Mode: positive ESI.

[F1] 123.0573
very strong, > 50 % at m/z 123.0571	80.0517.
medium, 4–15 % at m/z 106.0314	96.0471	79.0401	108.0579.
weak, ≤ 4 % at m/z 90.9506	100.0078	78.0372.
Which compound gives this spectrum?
Losses from the precursor: NH3 to 106.0314, HCN to 96.0471, HNCO to 80.0517. Eluted at 585 s.

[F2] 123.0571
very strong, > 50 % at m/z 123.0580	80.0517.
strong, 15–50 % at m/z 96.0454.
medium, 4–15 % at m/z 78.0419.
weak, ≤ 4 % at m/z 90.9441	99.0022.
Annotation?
Losses from the precursor: HCN to 96.0454, HNCO to 80.0517. Eluted at 588 s.

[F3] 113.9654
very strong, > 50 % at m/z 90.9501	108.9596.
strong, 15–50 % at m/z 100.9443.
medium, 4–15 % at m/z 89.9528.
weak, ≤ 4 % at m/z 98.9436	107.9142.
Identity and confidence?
Reads as iron adduct ion (FeC2H4NO+). Eluted at 553 s.

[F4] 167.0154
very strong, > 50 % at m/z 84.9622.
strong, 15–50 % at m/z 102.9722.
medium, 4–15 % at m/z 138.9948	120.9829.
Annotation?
Reads as inorganic or metal-containing ion. Eluted at 548 s.

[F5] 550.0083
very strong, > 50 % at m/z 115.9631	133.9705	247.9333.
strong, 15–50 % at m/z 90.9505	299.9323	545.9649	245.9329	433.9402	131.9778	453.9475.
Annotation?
Reads as inorganic or metal-containing ion. Eluted at 557 s.

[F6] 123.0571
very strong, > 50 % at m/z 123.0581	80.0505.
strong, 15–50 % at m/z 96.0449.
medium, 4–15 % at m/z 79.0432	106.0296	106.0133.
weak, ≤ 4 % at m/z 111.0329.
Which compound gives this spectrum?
Losses from the precursor: HNCO to 80.0505. Low-mass fragments fit 96.0449 C5H6NO+. Eluted at 605 s.

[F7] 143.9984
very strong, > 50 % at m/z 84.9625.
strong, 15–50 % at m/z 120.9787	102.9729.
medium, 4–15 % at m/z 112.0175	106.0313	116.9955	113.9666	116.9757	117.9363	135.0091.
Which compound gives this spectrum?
Reads as calcium adduct ion (CaC3H6NO3+). Eluted at 562 s.

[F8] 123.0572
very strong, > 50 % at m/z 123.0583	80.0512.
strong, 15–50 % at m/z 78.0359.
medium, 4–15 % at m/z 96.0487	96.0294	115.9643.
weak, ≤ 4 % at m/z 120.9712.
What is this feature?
Losses from the precursor: HNCO to 80.0512, CH3NO to 78.0359. Eluted at 577 s.

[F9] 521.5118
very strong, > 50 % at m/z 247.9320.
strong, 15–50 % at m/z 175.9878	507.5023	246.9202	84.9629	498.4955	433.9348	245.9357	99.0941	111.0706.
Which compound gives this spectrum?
Reads as inorganic or metal-containing ion. Eluted at 552 s.

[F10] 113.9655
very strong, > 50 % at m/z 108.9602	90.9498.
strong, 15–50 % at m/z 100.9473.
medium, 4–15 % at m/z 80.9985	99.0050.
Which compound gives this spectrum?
Reads as iron adduct ion (FeC2H4NO+). Eluted at 574 s.

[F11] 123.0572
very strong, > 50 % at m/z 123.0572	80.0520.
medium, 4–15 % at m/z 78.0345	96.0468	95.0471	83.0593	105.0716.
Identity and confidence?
Losses from the precursor: HCN to 96.0468, HNCO to 80.0520, CH3NO to 78.0345. Low-mass fragments fit 78.0345 C5H4N+. Eluted at 586 s.

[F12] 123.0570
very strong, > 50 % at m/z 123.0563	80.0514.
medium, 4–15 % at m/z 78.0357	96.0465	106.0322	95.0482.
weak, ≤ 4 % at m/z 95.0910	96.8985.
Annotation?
Losses from the precursor: HCN to 96.0465, HNCO to 80.0514, CH3NO to 78.0357. Eluted at 601 s.

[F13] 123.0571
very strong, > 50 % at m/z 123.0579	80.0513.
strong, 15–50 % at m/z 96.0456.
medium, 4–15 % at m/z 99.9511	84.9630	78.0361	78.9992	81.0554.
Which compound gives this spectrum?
Losses from the precursor: HCN to 96.0456, HNCO to 80.0513. Eluted at 583 s.

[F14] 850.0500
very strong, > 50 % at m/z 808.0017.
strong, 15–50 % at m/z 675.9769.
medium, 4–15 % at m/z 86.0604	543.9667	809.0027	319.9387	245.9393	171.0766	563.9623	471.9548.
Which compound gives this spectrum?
Losses from the precursor: C3H6 to 808.0017. Low-mass fragments fit 171.0766 C7H11N2O3+, 86.0604 C4H8NO+. Eluted at 560 s.

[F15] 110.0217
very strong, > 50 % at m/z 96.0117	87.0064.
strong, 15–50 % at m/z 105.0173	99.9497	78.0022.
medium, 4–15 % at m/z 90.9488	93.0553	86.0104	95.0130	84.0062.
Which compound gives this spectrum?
Unknown. Eluted at 561 s.

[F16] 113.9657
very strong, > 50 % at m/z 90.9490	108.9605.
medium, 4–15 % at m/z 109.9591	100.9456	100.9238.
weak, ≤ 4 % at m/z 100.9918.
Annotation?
Reads as iron adduct ion (FeC2H4NO+). Eluted at 571 s.

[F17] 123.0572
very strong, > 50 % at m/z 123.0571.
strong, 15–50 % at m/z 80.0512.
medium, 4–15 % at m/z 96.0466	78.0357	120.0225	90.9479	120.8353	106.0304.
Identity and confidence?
Losses from the precursor: HCN to 96.0466, HNCO to 80.0512, CH3NO to 78.0357. Eluted at 602 s.

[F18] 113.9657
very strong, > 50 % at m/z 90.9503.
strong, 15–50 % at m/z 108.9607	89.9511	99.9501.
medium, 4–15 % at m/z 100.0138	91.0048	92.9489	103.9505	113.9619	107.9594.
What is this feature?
Reads as inorganic or metal-containing ion. A better scan would help confirm this. Eluted at 549 s.

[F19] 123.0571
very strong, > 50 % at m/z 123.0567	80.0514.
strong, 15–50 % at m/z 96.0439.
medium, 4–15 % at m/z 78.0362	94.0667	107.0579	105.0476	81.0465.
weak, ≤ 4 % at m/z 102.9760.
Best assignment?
Losses from the precursor: HNCO to 80.0514, CH3NO to 78.0362. Eluted at 600 s.

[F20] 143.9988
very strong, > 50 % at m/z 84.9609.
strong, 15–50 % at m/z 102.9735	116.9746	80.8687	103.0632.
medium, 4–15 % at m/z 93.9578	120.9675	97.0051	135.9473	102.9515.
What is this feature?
Reads as inorganic or metal-containing ion. Eluted at 549 s.

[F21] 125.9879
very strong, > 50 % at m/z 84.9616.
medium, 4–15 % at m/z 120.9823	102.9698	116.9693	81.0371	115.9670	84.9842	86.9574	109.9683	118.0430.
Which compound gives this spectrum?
Reads as inorganic or metal-containing ion. Eluted at 549 s.

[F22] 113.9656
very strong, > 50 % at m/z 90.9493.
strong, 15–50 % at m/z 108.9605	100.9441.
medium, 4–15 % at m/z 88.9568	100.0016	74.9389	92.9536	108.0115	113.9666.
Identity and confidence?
Reads as iron adduct ion (FeC2H4NO+). Eluted at 550 s.

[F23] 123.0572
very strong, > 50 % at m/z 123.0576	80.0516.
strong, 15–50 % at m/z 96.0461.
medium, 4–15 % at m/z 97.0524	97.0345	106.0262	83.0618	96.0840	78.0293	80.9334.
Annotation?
Losses from the precursor: HCN to 96.0461, HNCO to 80.0516. Eluted at 599 s.

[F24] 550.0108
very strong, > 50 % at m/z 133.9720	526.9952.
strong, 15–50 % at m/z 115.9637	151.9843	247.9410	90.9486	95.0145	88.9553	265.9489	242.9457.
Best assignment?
Reads as inorganic or metal-containing ion. Eluted at 555 s.

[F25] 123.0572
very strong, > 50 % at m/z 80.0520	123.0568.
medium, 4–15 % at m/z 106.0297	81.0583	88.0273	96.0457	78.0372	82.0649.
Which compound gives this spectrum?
Losses from the precursor: NH3 to 106.0297, HNCO to 80.0520. Eluted at 591 s.

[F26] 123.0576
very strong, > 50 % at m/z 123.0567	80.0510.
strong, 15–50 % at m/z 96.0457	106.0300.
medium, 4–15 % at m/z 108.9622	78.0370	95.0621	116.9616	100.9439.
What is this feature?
Losses from the precursor: NH3 to 106.0300, HCN to 96.0457, HNCO to 80.0510. Eluted at 582 s.

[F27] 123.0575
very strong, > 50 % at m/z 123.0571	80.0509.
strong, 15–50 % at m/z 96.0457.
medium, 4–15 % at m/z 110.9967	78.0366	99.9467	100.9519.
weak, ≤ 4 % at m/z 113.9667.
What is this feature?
Losses from the precursor: HCN to 96.0457, HNCO to 80.0509, CH3NO to 78.0366. Eluted at 578 s.

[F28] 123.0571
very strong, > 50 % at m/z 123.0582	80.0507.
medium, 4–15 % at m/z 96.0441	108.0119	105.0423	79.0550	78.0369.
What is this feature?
Losses from the precursor: HNCO to 80.0507. Low-mass fragments fit 79.0550 C6H7+. Eluted at 593 s.

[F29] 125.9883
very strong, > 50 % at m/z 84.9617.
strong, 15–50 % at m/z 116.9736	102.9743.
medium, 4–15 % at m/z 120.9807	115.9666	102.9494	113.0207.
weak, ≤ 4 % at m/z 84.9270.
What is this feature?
Reads as inorganic or metal-containing ion. A better scan would help confirm this. Eluted at 547 s.

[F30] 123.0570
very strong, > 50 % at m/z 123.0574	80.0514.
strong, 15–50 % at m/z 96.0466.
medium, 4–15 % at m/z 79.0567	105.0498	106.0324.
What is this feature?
Losses from the precursor: HCN to 96.0466, HNCO to 80.0514. Eluted at 587 s.

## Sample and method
Organism or sample type: Mus musculus
Mass spectrometer: maXis
Sample: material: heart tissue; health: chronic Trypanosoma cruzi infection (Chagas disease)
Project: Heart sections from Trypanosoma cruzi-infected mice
